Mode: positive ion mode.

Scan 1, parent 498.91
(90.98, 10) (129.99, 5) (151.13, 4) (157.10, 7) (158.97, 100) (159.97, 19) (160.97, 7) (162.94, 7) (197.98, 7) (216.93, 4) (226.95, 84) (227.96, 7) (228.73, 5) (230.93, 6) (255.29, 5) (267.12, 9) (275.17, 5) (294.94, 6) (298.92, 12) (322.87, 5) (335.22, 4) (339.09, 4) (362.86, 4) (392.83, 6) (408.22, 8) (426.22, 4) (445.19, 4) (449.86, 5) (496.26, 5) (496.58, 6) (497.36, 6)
Likely inorganic or metal-containing ion. A better scan would help confirm this. (p = 0.59). Elutes at 691 s.

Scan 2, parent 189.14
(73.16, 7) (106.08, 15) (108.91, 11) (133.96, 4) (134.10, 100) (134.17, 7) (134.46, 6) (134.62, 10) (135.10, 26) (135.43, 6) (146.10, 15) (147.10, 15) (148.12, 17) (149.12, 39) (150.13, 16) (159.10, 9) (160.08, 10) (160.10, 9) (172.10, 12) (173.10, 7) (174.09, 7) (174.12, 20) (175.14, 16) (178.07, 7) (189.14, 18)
Ion formula C12H17N2+; adduct and structure open. A better scan would help confirm this. Elutes at 666 s.

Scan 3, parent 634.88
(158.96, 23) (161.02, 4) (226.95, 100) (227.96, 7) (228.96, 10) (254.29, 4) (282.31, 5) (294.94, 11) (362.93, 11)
Likely inorganic or metal-containing ion. A better scan would help confirm this. (p = 0.71). Elutes at 682 s.

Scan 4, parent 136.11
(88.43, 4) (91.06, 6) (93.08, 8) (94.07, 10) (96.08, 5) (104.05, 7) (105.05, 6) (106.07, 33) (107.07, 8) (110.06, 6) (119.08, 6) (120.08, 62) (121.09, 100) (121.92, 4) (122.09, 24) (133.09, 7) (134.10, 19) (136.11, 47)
Ion formula probably C9H14N+. A better scan would help confirm this. (p = 0.88). Elutes at 679 s.

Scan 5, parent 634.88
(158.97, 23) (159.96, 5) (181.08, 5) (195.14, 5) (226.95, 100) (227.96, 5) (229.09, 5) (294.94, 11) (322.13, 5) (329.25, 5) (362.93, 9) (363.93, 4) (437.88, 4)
Likely inorganic or metal-containing ion. A better scan would help confirm this. (p = 0.75). Elutes at 650 s.

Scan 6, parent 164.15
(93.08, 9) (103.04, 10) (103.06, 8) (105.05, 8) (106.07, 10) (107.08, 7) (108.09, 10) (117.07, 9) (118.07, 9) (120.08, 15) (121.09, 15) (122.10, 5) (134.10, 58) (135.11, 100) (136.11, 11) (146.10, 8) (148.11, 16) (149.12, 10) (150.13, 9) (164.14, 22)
Ion formula probably C11H18N+. A better scan would help confirm this. Elutes at 696 s.

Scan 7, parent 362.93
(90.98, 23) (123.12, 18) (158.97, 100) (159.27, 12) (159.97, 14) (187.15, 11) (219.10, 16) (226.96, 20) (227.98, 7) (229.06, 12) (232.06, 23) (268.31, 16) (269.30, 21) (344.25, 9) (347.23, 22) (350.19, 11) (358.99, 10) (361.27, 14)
Likely inorganic or metal-containing ion. A better scan would help confirm this. (p = 0.73). Elutes at 688 s.

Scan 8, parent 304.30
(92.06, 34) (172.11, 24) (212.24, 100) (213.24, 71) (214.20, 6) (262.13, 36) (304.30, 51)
Ion formula C21H38N+; adduct and structure open. A better scan would help confirm this. Elutes at 671 s.

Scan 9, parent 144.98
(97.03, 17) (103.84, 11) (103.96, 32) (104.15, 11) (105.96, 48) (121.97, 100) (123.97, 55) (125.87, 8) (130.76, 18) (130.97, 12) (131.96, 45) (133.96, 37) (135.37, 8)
Ion formula probably C5H2N2NaS+. This spectrum alone may not be enough to confirm it. Elutes at 674 s.

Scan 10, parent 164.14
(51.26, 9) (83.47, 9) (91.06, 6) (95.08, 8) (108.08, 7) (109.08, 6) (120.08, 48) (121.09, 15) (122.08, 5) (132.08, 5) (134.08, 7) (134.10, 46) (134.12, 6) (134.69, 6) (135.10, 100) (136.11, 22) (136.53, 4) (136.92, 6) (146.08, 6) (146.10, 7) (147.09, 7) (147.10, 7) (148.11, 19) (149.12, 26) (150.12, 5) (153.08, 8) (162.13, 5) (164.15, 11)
Ion C11H18N+, likely [M+H]+ of C11H17N; structure open. A better scan would help confirm this. (p = 0.81). Elutes at 665 s.

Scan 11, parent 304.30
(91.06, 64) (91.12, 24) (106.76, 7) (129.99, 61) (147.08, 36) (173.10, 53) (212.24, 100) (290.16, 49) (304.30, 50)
Ion formula C21H38N+; adduct and structure open. A better scan would help confirm this. Elutes at 692 s.

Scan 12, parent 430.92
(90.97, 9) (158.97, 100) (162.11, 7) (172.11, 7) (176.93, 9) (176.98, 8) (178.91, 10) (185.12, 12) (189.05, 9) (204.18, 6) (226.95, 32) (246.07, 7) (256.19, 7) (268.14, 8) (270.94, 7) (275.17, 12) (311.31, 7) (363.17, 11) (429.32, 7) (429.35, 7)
Likely inorganic or metal-containing ion. A better scan would help confirm this. (p = 0.61). Elutes at 660 s.

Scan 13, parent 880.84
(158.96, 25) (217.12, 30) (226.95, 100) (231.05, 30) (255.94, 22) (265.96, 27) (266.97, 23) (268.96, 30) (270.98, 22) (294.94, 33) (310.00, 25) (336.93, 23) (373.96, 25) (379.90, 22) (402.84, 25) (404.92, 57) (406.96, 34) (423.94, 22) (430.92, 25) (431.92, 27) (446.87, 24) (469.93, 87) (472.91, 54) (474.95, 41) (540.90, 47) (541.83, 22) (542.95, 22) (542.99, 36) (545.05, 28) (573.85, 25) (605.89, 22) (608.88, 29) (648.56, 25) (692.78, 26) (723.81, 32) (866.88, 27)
Ion formula probably C55H110NO6+. A better scan would help confirm this. Elutes at 653 s.

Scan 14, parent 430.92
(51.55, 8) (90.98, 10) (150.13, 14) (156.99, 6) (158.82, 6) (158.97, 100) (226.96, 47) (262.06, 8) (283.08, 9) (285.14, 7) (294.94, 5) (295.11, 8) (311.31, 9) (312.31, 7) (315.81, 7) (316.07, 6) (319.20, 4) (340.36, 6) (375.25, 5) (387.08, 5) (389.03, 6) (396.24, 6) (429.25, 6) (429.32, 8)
Likely inorganic or metal-containing ion. A better scan would help confirm this. (p = 0.66). Elutes at 695 s.

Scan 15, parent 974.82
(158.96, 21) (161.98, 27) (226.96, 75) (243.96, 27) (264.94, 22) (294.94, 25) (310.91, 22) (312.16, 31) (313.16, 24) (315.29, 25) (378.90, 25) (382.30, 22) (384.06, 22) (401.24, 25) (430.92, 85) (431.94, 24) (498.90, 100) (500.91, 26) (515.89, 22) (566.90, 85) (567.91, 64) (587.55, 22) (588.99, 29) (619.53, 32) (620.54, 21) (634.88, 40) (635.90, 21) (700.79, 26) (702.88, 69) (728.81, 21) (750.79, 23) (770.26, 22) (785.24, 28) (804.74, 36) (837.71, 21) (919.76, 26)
Ion formula probably C63H108NO6+. A better scan would help confirm this. Elutes at 675 s.

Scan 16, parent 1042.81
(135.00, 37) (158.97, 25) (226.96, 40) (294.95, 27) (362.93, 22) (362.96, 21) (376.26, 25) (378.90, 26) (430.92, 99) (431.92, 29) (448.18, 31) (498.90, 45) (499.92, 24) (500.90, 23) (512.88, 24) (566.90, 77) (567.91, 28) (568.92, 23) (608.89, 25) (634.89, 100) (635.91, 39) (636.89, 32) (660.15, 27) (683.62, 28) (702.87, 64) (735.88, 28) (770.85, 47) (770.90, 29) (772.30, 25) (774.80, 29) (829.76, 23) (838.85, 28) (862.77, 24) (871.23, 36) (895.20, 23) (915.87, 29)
Ion formula probably C64H109NNaO8+. This ion alone may not settle the call. Elutes at 691 s.

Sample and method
Mass spectrometer: maXis
Sample metadata: run type: blank
Title: CF sinusitis samples
Keywords: cystic fibrosis, sinusitis, sputum
